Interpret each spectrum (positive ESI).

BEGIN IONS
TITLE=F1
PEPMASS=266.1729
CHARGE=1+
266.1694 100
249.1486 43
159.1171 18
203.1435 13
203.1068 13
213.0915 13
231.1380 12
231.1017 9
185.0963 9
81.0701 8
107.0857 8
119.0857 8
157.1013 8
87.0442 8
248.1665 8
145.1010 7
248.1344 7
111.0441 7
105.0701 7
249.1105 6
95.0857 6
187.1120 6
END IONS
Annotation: Composition C13H25NNaO3+; not identified further. Another ion of the same compound would help confirm this. Retention 447 s.

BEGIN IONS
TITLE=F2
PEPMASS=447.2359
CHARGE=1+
103.0755 100 C5H11O2+
89.0599 45 C4H9O2+
145.1225 15 C8H17O2+
END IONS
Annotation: Likely formula C23H36O7 ([M+Na]+, ion C23H36NaO7+). Another ion of the same compound would help confirm this. (p = 0.82). Retention 448 s.

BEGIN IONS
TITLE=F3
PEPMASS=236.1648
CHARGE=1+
219.1383 100 C14H19O2+ (loss of NH3)
159.1171 49 C12H15+ (loss of C2H7NO2)
236.1666 19 precursor
161.0963 13 C11H13O+ (loss of C3H9NO)
119.0857 12 C9H11+
201.1275 10 C14H17O+ (loss of H2O + NH3)
160.1205 8
174.1361 8
173.1329 6 C13H17+ (loss of CH5NO2)
183.1170 6 C14H15+ (loss of 2 H2O + NH3)
200.1518 5
157.1014 5 C12H13+ (loss of C2H9NO2)
218.1628 4
134.1048 4
159.0811 4
133.1013 3
158.1047 3
120.0891 3
151.9531 3
95.0856 3
122.1046 3
148.1210 2
END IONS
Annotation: Likely formula C14H18O2 ([M+NH4]+, ion C14H22NO2+). (p = 0.90). Retention 449 s.

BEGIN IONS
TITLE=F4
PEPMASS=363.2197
363.2204 100 precursor
345.2104 83 C18H33O4S+ (loss of H2O)
327.1997 80 C18H31O3S+ (loss of 2 H2O)
345.1708 77
93.0700 51 C7H9+
299.1656 51
81.0702 49 C6H9+
317.1747 46
107.0857 45 C8H11+
119.0857 44 C9H11+
95.0856 42 C7H11+
327.1604 41
109.1013 40 C8H13+
157.1013 39 C12H13+
121.1012 38 C9H13+
309.1890 37 C18H29O2S+ (loss of 3 H2O)
159.1171 35 C12H15+
285.1499 34
105.0700 33 C8H9+
135.0807 33 C9H11O+
133.1014 32 C10H13+
171.1171 30 C13H15+
END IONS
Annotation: Ion formula probably C18H35O5S+. The call may need more than this one scan. (p = 0.52). Retention 453 s.

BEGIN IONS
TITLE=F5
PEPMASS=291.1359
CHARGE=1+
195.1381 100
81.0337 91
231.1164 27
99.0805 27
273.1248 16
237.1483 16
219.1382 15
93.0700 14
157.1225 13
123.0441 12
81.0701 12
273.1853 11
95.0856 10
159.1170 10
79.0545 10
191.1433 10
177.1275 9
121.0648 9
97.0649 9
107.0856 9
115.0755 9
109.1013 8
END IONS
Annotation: Ranked ion formulas (unconfirmed): C13H24O5P+ (81% of fragment height). Losses from the precursor: H2O to 273.1248. Small ions: 159.1170 C12H15+, 157.1225 C9H17O2+, 123.0441 C7H7O2+, 121.0648 C8H9O+, 115.0755 C6H11O2+, 109.1013 C8H13+, 107.0856 C8H11+, 99.0805 C6H11O+, 97.0649 C6H9O+, 95.0856 C7H11+, 93.0700 C7H9+, 81.0701 C6H9+, 81.0337 C5H5O+, 79.0545 C6H7+. Retention 455 s.

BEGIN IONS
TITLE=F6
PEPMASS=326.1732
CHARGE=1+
195.1381 100 C12H19O2+
237.1487 88 C14H21O3+ (loss of C4H4NNa)
273.1252 80
231.1153 52
81.0337 50 C5H5O+
219.1382 44 C14H19O2+
291.1355 39
191.1432 24 C13H19O+
99.0805 14 C6H11O+
255.1589 13 C15H22NNaO+•
153.0548 13 C8H9O3+
177.1275 13 C12H17O+
123.0441 13 C7H7O2+
159.1171 13 C12H15+
109.1013 12 C8H13+
309.1701 11 C18H24NNaO2+•
93.0700 11 C7H9+
95.0856 10 C7H11+
255.1156 10
135.1168 10 C10H15+
151.1119 9 C10H15O+
291.1609 9
END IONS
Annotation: Ion formula probably C18H25NNaO3+. Another ion of the same compound would help confirm this. (p = 0.81). Retention 455 s.

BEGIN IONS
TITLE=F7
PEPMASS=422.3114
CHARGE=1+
277.2162 100 C18H29O2+
295.2267 25 C18H31O3+
369.2634 23 C21H37O5+ (loss of 2 H2O + NH3)
387.2739 18 C21H39O6+ (loss of H2O + NH3)
121.1011 15 C9H13+
165.1273 13 C11H17O+
95.0855 13 C7H11+
139.1116 12 C9H15O+
81.0700 12 C6H9+
151.1117 11 C10H15O+
351.2529 11 C21H35O4+ (loss of H9NO3)
113.0960 10 C7H13O+
183.1378 8 C11H19O2+
93.0699 8 C7H9+
85.1012 8 C6H13+
147.1167 8 C11H15+
99.0803 7 C6H11O+
203.1274 6 C10H19O4+
221.1535 6 C14H21O2+
241.1433 6
107.0854 6 C8H11+
95.0491 5 C6H7O+
END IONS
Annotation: A weak lead: MG 18:1;O3, C21H40O7, [M+NH4]+. (p = 0.50). Retention 456 s.

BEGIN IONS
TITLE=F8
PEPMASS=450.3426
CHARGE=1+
277.2166 100
387.2741 60 C21H39O6+ (loss of C2H9NO)
369.2643 47 C21H37O5+ (loss of C2H11NO2)
155.0706 41 C8H11O3+
295.2274 39
433.2147 34
415.1648 18
351.2550 18
415.2219 16
121.1014 16 C9H13+
81.0702 16 C6H9+
107.0855 15 C8H11+
109.1013 15 C8H13+
149.0960 14 C10H13O+
95.0856 14 C7H11+
387.1762 14
397.2012 14
165.1276 14 C11H17O+
369.2080 13
147.1172 13 C11H15+
133.1013 12 C10H13+
93.0699 12 C7H9+
END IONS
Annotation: Ion formula probably C23H48NO7+. (p = 0.64). Retention 458 s.

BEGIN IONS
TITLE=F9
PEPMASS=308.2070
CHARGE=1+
173.0809 100
163.1329 56 C8H19O3+
89.0598 33 C4H9O2+
155.0703 27 C8H11O3+
145.1224 21 C8H17O2+
111.0441 16 C6H7O2+
107.0703 15 C4H11O3+
217.1072 10
101.0598 8 C5H9O2+
255.1591 7 C14H23O4+ (loss of 2 H2O + NH3)
129.0546 7 C6H9O3+
273.1702 5 C14H25O5+ (loss of H2O + NH3)
101.0961 5 C6H13O+
157.0861 4 C8H13O3+
83.0493 4
291.1828 3
END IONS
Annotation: Composition C14H30NO6+; not identified further. (p = 1.00). Retention 460 s.

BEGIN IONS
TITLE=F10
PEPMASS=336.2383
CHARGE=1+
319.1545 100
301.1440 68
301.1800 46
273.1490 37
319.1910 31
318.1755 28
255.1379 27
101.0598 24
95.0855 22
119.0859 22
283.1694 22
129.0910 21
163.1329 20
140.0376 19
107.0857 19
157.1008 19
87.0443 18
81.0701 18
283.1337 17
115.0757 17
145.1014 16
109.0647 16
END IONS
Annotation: Composition C16H34NO6+; not identified further. This scan alone may not settle the call. Some main peaks are unassigned, so the spectrum may be mixed. Retention 460 s.

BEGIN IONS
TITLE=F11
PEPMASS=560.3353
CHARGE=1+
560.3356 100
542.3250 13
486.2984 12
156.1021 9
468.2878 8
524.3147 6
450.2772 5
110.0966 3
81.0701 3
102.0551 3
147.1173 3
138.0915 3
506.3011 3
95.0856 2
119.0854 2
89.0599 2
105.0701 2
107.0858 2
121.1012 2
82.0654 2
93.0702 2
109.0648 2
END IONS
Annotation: Ranked ion formulas (unconfirmed): C28H51NO8P+ (100% of fragment height). The first would be C28H50NO8P as [M+H]+. Under C28H51NO8P+: fragment formulas: 542.3250 C28H49NO7P+, 524.3147 C28H47NO6P+, 486.2984 C25H45NO6P+, 468.2878 C25H43NO5P+, 450.2772 C25H41NO4P+, 156.1021 C8H14NO2+, 147.1173 C11H15+, 138.0915 C8H12NO+, 121.1012 C9H13+, 119.0854 C9H11+, 110.0966 C7H12N+, 109.0648 C7H9O+, 107.0858 C8H11+, 105.0701 C8H9+, 102.0551 C4H8NO2+, 95.0856 C7H11+, 93.0702 C7H9+, 82.0654 C5H8N+, 81.0701 C6H9+. Losses from the precursor: H2O to 542.3250, 2 H2O to 524.3147. Retention 461 s.

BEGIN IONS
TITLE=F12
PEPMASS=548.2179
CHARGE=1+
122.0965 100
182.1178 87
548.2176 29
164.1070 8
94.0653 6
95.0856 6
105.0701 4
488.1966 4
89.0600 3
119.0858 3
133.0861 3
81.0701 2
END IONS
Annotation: Ranked ion formulas (unconfirmed): C20H38NO16+ (100% of fragment height); C24H40NO9P2+ (100% of fragment height); C33H30N3O5+ (100% of fragment height). Small ions: 164.1070 C10H14NO+, 122.0965 C8H12N+, 95.0856 C7H11+, 94.0653 C6H8N+. Retention 463 s.

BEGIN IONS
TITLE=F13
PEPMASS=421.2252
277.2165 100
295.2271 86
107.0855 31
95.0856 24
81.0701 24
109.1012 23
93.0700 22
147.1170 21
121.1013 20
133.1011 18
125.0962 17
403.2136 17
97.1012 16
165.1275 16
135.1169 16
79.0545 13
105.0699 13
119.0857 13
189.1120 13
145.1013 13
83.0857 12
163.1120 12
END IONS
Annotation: Ranked ion formulas (unconfirmed): C20H37O7S+ (96% of fragment height); C22H34N2O4P+ (96% of fragment height). The first would be C20H36O7S as [M+H]+. Under C20H37O7S+: fragment formulas: 295.2271 C18H31O3+, 277.2165 C18H29O2+, 189.1120 C9H17O4+, 165.1275 C11H17O+, 163.1120 C11H15O+, 147.1170 C11H15+, 145.1013 C11H13+, 135.1169 C10H15+, 133.1011 C10H13+, 125.0962 C8H13O+, 121.1013 C9H13+, 119.0857 C9H11+, 109.1012 C8H13+, 107.0855 C8H11+, 105.0699 C8H9+, 97.1012 C7H13+, 95.0856 C7H11+, 93.0700 C7H9+, 83.0857 C6H11+, 81.0701 C6H9+, 79.0545 C6H7+. Losses from the precursor: H2O to 403.2136. Retention 467 s.

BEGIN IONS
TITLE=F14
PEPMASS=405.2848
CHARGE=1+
277.2164 100 C18H29O2+
295.2270 35 C18H31O3+
165.1275 27 C11H17O+
113.0961 17 C7H13O+
85.1013 17 C6H13+
95.0856 17 C7H11+
139.1118 14 C9H15O+
121.1012 14 C9H13+
369.2639 14 C21H37O5+ (loss of 2 H2O)
81.0701 13 C6H9+
351.2535 11 C21H35O4+ (loss of 3 H2O)
93.0699 11 C7H9+
185.1172 10 C10H17O3+
107.0856 10 C8H11+
109.1012 9 C8H13+
259.1543 9 C13H23O5+
147.1169 9 C11H15+
95.0492 8 C6H7O+
125.0961 8 C8H13O+
97.1012 7 C7H13+
259.2056 7 C18H27O+
79.0544 7 C6H7+
END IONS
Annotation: A weak lead: MG 18:1;O3, C21H40O7, [M+H]+. (p = 0.53). Retention 468 s.

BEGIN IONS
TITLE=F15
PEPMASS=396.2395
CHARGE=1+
361.2050 100
100.0758 84
343.1929 83
279.2322 78 C18H31O2+
95.0856 66 C7H11+
81.0701 65 C6H9+
109.1013 33 C8H13+
361.1643 28
379.1728 27
107.0856 25 C8H11+
135.1169 25 C10H15+
93.0700 24 C7H9+
261.2214 23 C18H29O+
325.1826 21
121.1012 21 C9H13+
173.1327 21 C13H17+
123.1169 20 C9H15+
119.0856 18 C9H11+
243.2115 18 C18H27+
131.0856 18 C10H11+
133.1012 18 C10H13+
333.1706 17 C19H25O5+ (loss of C2H9NO)
END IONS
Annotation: Ion formula probably C21H34NO6+. This scan alone may not settle the call. (p = 0.88). Retention 468 s.

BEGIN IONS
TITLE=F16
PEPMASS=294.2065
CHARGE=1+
277.1439 100
171.1382 82 C10H19O2+
259.1338 75
245.0946 52
231.1385 47 C15H19O2+ (loss of C2H9NO)
191.1068 32 C12H15O2+
157.0498 28
145.1014 28 C11H13+
276.1663 27
105.0698 27 C8H9+
149.0965 26 C10H13O+
213.1280 26 C15H17O+ (loss of C2H11NO2)
107.0858 23 C8H11+
131.0856 23 C10H11+
241.1223 23
133.1011 22 C10H13+
95.0856 21 C7H11+
81.0702 20 C6H9+
151.0752 20 C9H11O2+
119.0854 20 C9H11+
87.0442 20 C4H7O2+
121.1012 19 C9H13+
END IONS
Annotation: Ion formula probably C17H28NO3+. (p = 0.86). Retention 470 s.

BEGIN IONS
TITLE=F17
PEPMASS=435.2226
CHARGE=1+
115.0755 100 C6H11O2+
129.0183 54 C5H5O4+
185.0811 19 C9H13O4+
157.0132 17 C6H5O5+
417.1865 15
107.0856 9 C8H11+
109.1012 8 C8H13+
81.0703 8 C6H9+
95.0856 7 C7H11+
119.0858 7 C9H11+
109.0649 7 C7H9O+
93.0701 7 C7H9+
85.0649 6 C5H9O+
129.0913 6 C7H13O2+
133.1014 6 C10H13+
217.0346 6 C8H9O7+
121.1014 6 C9H13+
149.0965 6 C10H13O+
139.0025 6
171.1167 6 C13H15+
157.1011 6 C12H13+
145.1013 5 C11H13+
END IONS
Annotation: Likely formula C20H34O10 ([M+H]+, ion C20H35O10+). Likely class: Carboxylic acids and derivatives. This scan alone may not settle the call. (p = 0.88). Retention 472 s.

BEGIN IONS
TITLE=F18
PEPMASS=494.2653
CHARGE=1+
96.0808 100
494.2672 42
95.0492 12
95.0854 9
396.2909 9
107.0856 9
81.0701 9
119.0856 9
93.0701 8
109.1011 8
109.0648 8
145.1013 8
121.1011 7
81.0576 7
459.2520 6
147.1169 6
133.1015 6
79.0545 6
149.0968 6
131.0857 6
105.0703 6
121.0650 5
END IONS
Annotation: Ranked ion formulas (unconfirmed): C28H36N3O5+ (91% of fragment height). The first would be C28H35N3O5 as [M+H]+. Under C28H36N3O5+: main product ions: 149.0968 C10H13O+, 147.1169 C11H15+, 145.1013 C11H13+, 133.1015 C10H13+, 131.0857 C10H11+, 121.1011 C9H13+, 121.0650 C8H9O+, 119.0856 C9H11+, 109.1011 C8H13+, 109.0648 C7H9O+, 107.0856 C8H11+, 105.0703 C8H9+, 96.0808 C6H10N+, 95.0854 C7H11+, 95.0492 C6H7O+, 93.0701 C7H9+, 81.0701 C6H9+, 79.0545 C6H7+. Retention 473 s.

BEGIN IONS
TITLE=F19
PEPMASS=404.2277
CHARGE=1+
129.0911 100 C7H13O2+
192.1384 32 C12H18NO+
197.0810 20 C10H13O4+
119.0493 9 C8H7O+
181.0864 7 C10H13O3+
99.0442 6 C5H7O2+
281.1379 6
89.0598 6 C4H9O2+
133.0862 6 C6H13O3+
151.1118 5 C10H15O+
313.1293 4
369.2073 4
225.0760 4
135.0441 3
109.0650 3
95.0493 3
387.1747 3
213.1304 3
125.0596 2
107.0859 2
191.1067 2
95.0855 2
END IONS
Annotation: Ion formula probably C19H34NO8+. Another ion of the same compound would help confirm this. (p = 0.75). Retention 474 s.

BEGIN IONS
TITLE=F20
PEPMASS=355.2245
112.9999 100 CH6O4P+
171.0419 47 C4H12O5P+
153.0316 7 C4H10O4P+
121.1012 6 C9H13+
107.0856 5 C8H11+
97.1012 5 C7H13+
163.1119 5 C11H15O+
119.0857 5 C9H11+
81.0701 4 C6H9+
105.0702 4
93.0702 4
133.1015 4
109.1012 4
338.1686 4
95.0855 3
123.0807 3
145.1013 3
83.0857 3
111.1168 3
109.0649 3
91.0544 3
171.1167 3
END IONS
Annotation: Ion formula probably C16H36O6P+. The call may need more than this one scan. (p = 0.64). Retention 475 s.

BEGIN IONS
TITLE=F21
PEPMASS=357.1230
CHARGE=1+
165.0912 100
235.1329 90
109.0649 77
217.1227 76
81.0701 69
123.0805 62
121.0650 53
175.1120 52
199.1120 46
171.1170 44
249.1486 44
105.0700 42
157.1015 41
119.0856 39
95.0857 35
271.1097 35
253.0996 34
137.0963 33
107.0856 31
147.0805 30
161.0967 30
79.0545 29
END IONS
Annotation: Small ions: 171.1170 C13H15+, 165.0912 C10H13O2+, 157.1015 C12H13+, 137.0963 C9H13O+, 123.0805 C8H11O+, 121.0650 C8H9O+, 119.0856 C9H11+, 109.0649 C7H9O+, 107.0856 C8H11+, 105.0700 C8H9+, 95.0857 C7H11+, 81.0701 C6H9+, 79.0545 C6H7+. Retention 481 s.

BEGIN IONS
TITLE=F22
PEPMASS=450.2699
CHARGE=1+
227.1279 100 C12H19O4+
415.2335 66 C21H35O8+ (loss of H2O + NH3)
125.0962 43 C8H13O+
245.1386 42 C12H21O5+
189.1123 39 C9H17O4+
97.1013 29 C7H13+
397.2238 23
171.1020 16 C9H15O3+
107.0856 11 C8H11+
83.0857 7 C6H11+
135.0805 6 C9H11O+
81.0701 6 C6H9+
153.0911 6 C9H13O2+
109.1015 4 C8H13+
93.0701 4 C7H9+
149.0240 4
95.0856 4
79.0546 4
133.1013 4
119.0855 4
433.2303 3
369.2080 3
END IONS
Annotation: Ion formula probably C21H40NO9+. Retention 485 s.

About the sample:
Source given for the study: environmental samples
Mass spectrometer: Q Exactive
Study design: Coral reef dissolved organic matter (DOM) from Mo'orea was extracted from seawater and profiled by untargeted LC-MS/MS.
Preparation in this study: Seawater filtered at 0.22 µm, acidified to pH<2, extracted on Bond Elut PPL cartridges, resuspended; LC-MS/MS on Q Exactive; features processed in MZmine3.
Method: Q Exactive LC-MS/MS, PPL extract
Setting: coral reef, Mo'orea
Material: seawater DOM (PPL extract)
Title: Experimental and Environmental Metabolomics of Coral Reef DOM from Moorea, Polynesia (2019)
